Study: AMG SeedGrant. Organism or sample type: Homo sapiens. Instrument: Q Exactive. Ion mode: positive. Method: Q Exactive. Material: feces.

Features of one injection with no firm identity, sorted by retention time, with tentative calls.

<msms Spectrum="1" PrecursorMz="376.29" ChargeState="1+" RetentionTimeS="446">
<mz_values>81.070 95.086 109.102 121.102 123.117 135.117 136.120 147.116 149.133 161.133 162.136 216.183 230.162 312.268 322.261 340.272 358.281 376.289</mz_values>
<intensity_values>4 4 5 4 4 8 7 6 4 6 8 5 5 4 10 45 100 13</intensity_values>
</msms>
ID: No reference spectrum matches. Formula: undetermined. Low-mass fragments fit 161.133 C12H17+, 147.116 C11H15+, 135.117 C10H15+, 109.102 C8H13+.

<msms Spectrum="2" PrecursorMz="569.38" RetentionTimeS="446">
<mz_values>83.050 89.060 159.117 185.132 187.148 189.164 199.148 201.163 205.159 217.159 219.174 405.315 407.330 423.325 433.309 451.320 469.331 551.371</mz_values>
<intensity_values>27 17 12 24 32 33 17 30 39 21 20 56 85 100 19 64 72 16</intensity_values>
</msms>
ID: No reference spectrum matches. Formula: undetermined. Low-mass fragments fit 159.117 C12H15+, 89.060 C4H9O2+, 83.050 C5H7O+. Often a marker: 89.060 (polyethylene glycol unit); isomers are possible.

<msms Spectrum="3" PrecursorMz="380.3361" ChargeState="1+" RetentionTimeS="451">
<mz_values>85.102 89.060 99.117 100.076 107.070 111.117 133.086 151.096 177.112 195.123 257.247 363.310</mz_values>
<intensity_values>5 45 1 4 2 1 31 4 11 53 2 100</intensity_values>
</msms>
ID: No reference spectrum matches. Formula: undetermined. Low-mass fragments fit 133.086 C6H13O3+, 89.060 C4H9O2+, 85.102 C6H13+. Often a marker: 133.086 (polyethylene glycol unit), 89.060 (polyethylene glycol unit); isomers are possible.

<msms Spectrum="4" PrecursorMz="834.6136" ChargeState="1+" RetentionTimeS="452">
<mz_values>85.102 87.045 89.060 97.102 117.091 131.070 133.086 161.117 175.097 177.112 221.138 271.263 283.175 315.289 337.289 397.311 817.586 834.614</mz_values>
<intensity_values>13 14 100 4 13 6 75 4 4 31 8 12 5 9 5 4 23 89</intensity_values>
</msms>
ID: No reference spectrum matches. Formula: undetermined. Low-mass fragments fit 133.086 C6H13O3+, 131.070 C6H11O3+, 117.091 C6H13O2+, 89.060 C4H9O2+, 87.045 C4H7O2+, 85.102 C6H13+. Often a marker: 133.086 (polyethylene glycol unit), 89.060 (polyethylene glycol unit); isomers are possible.

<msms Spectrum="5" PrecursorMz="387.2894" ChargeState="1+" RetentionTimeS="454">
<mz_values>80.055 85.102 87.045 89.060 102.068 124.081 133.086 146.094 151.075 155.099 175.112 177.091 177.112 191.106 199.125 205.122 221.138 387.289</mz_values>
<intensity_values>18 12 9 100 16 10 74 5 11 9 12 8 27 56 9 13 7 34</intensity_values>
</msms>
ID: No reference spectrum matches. Formula: undetermined. Low-mass fragments fit 133.086 C6H13O3+, 89.060 C4H9O2+, 87.045 C4H7O2+, 85.102 C6H13+. Often a marker: 133.086 (polyethylene glycol unit), 89.060 (polyethylene glycol unit); isomers are possible.

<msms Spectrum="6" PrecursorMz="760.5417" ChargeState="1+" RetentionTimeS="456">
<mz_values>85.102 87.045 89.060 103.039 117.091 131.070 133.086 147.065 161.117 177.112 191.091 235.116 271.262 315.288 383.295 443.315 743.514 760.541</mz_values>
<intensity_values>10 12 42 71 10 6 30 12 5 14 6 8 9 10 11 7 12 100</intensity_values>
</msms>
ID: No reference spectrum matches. Formula: undetermined. Low-mass fragments fit 161.117 C8H17O3+, 133.086 C6H13O3+, 131.070 C6H11O3+, 117.091 C6H13O2+, 103.039 C4H7O3+, 89.060 C4H9O2+, 87.045 C4H7O2+, 85.102 C6H13+. Often a marker: 133.086 (polyethylene glycol unit), 89.060 (polyethylene glycol unit); isomers are possible.

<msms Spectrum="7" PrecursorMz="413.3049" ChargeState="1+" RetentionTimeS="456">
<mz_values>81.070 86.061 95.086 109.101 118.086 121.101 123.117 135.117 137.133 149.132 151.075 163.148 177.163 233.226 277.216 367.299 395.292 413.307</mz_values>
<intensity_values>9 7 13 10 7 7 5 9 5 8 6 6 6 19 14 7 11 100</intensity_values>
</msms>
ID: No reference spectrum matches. Formula: undetermined. Low-mass fragments fit 163.148 C12H19+, 149.132 C11H17+, 137.133 C10H17+, 135.117 C10H15+, 123.117 C9H15+, 121.101 C9H13+, 118.086 C5H12NO2+, 109.101 C8H13+, 95.086 C7H11+, 86.061 C4H8NO+, 81.070 C6H9+.

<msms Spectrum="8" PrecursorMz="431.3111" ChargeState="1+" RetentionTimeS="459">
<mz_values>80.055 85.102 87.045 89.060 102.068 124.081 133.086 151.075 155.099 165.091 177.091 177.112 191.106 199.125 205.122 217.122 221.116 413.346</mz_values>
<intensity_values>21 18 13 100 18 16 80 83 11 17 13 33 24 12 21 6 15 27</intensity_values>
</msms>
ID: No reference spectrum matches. Formula: undetermined. Low-mass fragments fit 133.086 C6H13O3+, 89.060 C4H9O2+, 87.045 C4H7O2+, 85.102 C6H13+. Often a marker: 133.086 (polyethylene glycol unit), 89.060 (polyethylene glycol unit); isomers are possible.

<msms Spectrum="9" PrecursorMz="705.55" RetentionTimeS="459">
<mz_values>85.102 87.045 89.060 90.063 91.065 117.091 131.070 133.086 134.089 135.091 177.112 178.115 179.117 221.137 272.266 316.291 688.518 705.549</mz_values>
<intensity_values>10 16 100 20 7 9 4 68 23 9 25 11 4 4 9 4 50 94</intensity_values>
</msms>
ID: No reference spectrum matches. Formula: undetermined. Low-mass fragments fit 133.086 C6H13O3+, 117.091 C6H13O2+, 89.060 C4H9O2+, 87.045 C4H7O2+, 85.102 C6H13+. Often a marker: 133.086 (polyethylene glycol unit), 89.060 (polyethylene glycol unit); isomers are possible.

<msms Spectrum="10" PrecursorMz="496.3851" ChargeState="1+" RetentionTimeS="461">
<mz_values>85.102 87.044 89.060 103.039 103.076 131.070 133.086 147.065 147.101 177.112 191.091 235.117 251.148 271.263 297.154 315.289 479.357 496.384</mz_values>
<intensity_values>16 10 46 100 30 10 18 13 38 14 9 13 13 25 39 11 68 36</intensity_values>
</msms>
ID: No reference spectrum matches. Formula: undetermined. Low-mass fragments fit 147.101 C7H15O3+, 133.086 C6H13O3+, 131.070 C6H11O3+, 103.076 C5H11O2+, 103.039 C4H7O3+, 89.060 C4H9O2+, 87.044 C4H7O2+, 85.102 C6H13+. Often a marker: 133.086 (polyethylene glycol unit), 89.060 (polyethylene glycol unit); isomers are possible.

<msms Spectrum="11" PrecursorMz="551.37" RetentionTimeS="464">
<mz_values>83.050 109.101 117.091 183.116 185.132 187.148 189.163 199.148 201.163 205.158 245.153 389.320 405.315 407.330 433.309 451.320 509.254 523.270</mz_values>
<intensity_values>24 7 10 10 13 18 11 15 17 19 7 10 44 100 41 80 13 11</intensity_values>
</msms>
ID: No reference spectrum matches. Formula: undetermined. Low-mass fragments fit 117.091 C6H13O2+, 109.101 C8H13+, 83.050 C5H7O+.

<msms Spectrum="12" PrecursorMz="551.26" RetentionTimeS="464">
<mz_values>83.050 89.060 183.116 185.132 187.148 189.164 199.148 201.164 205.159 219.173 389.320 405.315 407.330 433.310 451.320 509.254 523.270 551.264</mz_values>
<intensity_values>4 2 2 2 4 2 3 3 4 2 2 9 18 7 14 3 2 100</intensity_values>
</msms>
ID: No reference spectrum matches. Formula: undetermined. Low-mass fragments fit 89.060 C4H9O2+, 83.050 C5H7O+.

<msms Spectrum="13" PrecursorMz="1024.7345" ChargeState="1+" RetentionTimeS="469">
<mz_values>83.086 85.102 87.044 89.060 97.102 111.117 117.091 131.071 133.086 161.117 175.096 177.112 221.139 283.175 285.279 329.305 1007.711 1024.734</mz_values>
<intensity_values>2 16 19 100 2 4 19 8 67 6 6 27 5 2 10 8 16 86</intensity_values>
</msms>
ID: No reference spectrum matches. Formula: undetermined. Low-mass fragments fit 161.117 C8H17O3+, 133.086 C6H13O3+, 131.071 C6H11O3+, 117.091 C6H13O2+, 89.060 C4H9O2+, 87.044 C4H7O2+, 85.102 C6H13+. Often a marker: 133.086 (polyethylene glycol unit), 89.060 (polyethylene glycol unit); isomers are possible.

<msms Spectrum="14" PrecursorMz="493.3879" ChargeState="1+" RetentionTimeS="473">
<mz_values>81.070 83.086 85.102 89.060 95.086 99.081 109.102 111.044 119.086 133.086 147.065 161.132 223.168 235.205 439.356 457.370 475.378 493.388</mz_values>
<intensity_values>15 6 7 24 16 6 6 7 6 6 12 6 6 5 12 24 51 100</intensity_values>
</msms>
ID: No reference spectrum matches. Formula: undetermined. Low-mass fragments fit 161.132 C12H17+, 147.065 C6H11O4+, 133.086 C6H13O3+, 119.086 C9H11+, 111.044 C6H7O2+, 109.102 C8H13+, 99.081 C6H11O+, 95.086 C7H11+, 89.060 C4H9O2+, 85.102 C6H13+, 83.086 C6H11+, 81.070 C6H9+. Often a marker: 89.060 (polyethylene glycol unit); isomers are possible.

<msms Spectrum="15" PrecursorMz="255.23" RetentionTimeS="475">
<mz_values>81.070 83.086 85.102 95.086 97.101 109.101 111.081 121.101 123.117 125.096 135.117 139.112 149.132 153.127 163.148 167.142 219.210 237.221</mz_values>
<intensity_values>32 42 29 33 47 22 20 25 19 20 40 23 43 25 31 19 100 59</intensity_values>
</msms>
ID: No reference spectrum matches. Formula: undetermined. Low-mass fragments fit 153.127 C10H17O+, 139.112 C9H15O+, 125.096 C8H13O+, 109.101 C8H13+.
